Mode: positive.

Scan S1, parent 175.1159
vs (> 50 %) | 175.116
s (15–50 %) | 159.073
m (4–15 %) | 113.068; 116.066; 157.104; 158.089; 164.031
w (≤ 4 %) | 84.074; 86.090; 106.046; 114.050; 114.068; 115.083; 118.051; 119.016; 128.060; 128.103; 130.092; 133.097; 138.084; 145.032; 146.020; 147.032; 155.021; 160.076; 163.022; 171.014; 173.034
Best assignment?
Precursor loses NH3 to 158.089, H2O to 157.104. Observed at 15 s.

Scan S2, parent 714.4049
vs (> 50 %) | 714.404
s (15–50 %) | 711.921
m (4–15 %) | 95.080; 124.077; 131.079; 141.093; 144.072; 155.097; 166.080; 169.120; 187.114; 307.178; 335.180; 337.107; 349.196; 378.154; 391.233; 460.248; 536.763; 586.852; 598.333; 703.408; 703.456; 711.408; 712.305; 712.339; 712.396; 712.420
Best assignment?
By mass alone: 131.079 C5H11N2O2+, 124.077 C7H10NO+. Observed at 185 s.

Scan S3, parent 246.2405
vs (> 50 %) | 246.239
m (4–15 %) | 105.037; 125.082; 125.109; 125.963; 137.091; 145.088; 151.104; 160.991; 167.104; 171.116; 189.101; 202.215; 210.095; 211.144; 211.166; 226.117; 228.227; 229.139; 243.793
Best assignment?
Best ion formula, uncertain: C14H32NO2+. This scan alone may not settle the call. Observed at 202 s.

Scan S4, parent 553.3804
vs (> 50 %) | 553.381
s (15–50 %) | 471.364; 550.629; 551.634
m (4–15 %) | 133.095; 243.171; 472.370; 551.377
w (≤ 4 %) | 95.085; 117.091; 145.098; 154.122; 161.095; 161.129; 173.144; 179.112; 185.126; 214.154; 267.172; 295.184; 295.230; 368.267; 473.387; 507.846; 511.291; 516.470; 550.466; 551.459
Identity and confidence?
By mass alone: 133.095 C5H13N2O2+, 95.085 C7H11+. Observed at 358 s.

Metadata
Source: Homo sapiens
Acquired on: maXis
Material: skin
Clinical group: healthy
Data set: DrugMetabolism
Tags: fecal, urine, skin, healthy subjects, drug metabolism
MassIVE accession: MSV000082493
